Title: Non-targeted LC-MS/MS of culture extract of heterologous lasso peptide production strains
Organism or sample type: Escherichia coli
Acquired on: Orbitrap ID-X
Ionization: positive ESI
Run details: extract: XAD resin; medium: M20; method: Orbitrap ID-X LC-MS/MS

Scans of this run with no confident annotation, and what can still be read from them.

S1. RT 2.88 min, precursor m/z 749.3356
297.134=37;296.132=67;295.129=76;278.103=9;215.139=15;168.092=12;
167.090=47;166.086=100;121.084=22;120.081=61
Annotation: Low-mass fragments fit 120.081 C8H10N+.

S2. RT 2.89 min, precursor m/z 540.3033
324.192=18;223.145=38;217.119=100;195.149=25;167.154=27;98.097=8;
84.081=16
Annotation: Ion formula probably C25H42N5O8+. This ion alone may not settle the call.
Peak formulas, by exact mass: 84.081 C5H10N+; 98.097 C6H12N+; 167.154 C10H19N2+; 195.149 C11H19N2O+; 217.119 C9H17N2O4+; 223.145 C12H19N2O2+; 324.192 C16H26N3O4+

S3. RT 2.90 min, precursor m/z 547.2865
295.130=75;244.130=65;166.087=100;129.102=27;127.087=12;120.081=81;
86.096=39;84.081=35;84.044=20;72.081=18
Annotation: Low-mass fragments fit 166.087 C9H12NO2+, 129.102 C6H13N2O+, 127.087 C6H11N2O+, 120.081 C8H10N+, 86.096 C5H12N+, 84.081 C5H10N+, 84.044 C4H6NO+, 72.081 C4H10N+. Candidate ion formulas, none certain: C24H40N6NaO7+ (score 0.08, explains 100%).

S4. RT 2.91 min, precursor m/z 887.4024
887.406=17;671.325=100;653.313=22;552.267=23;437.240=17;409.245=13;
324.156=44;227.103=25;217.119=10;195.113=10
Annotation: C37H59N8O17+; most likely C37H58N8O17 as [M+H]+. No structure assigned.
Peak formulas, by exact mass: 195.113 C10H15N2O2+; 217.119 C9H17N2O4+; 227.103 C10H15N2O4+; 887.406 C37H59N8O17+ precursor

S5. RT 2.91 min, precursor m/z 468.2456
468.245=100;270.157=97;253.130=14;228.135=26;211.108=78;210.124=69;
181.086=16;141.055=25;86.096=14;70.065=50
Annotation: Ion formula probably C21H34N5O7+.
Peak formulas, by exact mass: 70.065 C4H8N+; 86.096 C5H12N+; 141.055 C7H9O3+; 181.086 C10H13O3+; 210.124 C10H16N3O2+; 211.108 C10H15N2O3+; 228.135 C10H18N3O3+; 253.130 C11H17N4O3+; 270.157 C11H20N5O3+; 468.245 C21H34N5O7+ precursor

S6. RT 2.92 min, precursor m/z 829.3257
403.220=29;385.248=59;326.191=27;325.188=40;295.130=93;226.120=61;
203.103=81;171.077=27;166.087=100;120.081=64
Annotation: Low-mass fragments fit 171.077 C7H11N2O3+, 166.087 C9H12NO2+, 120.081 C8H10N+.

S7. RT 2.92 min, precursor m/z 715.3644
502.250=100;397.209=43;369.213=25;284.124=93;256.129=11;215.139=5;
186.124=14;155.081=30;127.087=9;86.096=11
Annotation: Low-mass fragments fit 155.081 C7H11N2O2+, 127.087 C6H11N2O+, 86.096 C5H12N+.

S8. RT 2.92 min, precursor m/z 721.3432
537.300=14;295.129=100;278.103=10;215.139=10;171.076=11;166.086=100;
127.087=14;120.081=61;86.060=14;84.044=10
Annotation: Low-mass fragments fit 171.076 C7H11N2O3+, 127.087 C6H11N2O+, 120.081 C8H10N+, 86.060 C4H8NO+, 84.044 C4H6NO+.

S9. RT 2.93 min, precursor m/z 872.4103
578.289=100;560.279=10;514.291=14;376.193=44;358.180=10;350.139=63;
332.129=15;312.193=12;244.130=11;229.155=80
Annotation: Unassigned.

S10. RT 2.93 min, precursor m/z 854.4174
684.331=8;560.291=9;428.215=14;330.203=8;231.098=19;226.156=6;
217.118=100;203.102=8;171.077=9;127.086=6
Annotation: Low-mass fragments fit 171.077 C7H11N2O3+, 127.086 C6H11N2O+.

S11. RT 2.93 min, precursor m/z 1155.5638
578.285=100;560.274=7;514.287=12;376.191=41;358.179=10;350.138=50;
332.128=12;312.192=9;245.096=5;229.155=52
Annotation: C48H87N10O18S2+; most likely C24H43N5O9S as [2M+H]+. No structure assigned. This ion alone may not settle the call.
Peak formulas, by exact mass: 229.155 C11H21N2O3+

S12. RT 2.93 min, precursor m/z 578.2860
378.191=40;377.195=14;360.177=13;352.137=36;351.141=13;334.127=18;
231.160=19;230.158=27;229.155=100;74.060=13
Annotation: C24H44N5O9S+; most likely C24H43N5O9S as [M+H]+. No structure assigned. This scan alone may not settle the call.
Peak formulas, by exact mass: 74.060 C3H8NO+; 229.155 C11H21N2O3+; 334.127 C9H24N3O8S+; 351.141 C13H23N2O9+; 360.177 C15H26N3O7+; 377.195 C21H29O6+; 378.191 C20H28NO6+

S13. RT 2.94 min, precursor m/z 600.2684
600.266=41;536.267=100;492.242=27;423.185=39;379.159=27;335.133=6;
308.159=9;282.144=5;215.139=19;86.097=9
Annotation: C24H43N5NaO9S+; most likely C24H43N5O9S as [M+Na]+. No structure assigned. This ion alone may not settle the call.
Peak formulas, by exact mass: 86.097 C5H12N+; 215.139 C10H19N2O3+; 308.159 C13H23N3NaO4+; 379.159 C15H24N4NaO6+; 492.242 C21H35N5NaO7+; 600.266 C24H43N5NaO9S+ precursor

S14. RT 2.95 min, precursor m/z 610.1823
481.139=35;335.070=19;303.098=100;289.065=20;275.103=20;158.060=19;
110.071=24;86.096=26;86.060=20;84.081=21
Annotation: Ion formula probably C28H33KN3O10+. This ion alone may not settle the call.
Peak formulas, by exact mass: 84.081 C5H10N+; 86.060 C4H8NO+; 86.096 C5H12N+; 110.071 C5H8N3+; 158.060 C10H8NO+; 275.103 C14H15N2O4+; 303.098 C15H15N2O5+; 481.139 C23H26KN2O7+

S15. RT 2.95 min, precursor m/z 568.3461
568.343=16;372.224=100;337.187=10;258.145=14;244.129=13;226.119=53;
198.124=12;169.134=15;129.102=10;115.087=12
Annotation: Likely CC(C)C(NC(=O)C1CCCN1)C(=O)N1CCCC1C(=O)NC(CCC(N)=O)C(=O)NC(CCCCN)C(=O)O or a close isomer (C26H45N7O7, [M+H]+). Likely class: Polypeptides.
Ranked candidates for C26H45N7O7 [M+H]+: CC(C)C(NC(=O)C1CCCN1)C(=O)N1CCCC1C(=O)NC(CCC(N)=O)C(=O)NC(CCCCN)C(=O)O, p=73%; none of these, p=27%
Peak formulas, by exact mass: 115.087 C5H11N2O+; 129.102 C6H13N2O+; 169.134 C9H17N2O+; 198.124 C9H16N3O2+; 226.119 C10H16N3O3+; 244.129 C10H18N3O4+; 258.145 C11H20N3O4+; 337.187 C16H25N4O4+; 372.224 C16H30N5O5+; 568.343 C26H46N7O7+ precursor
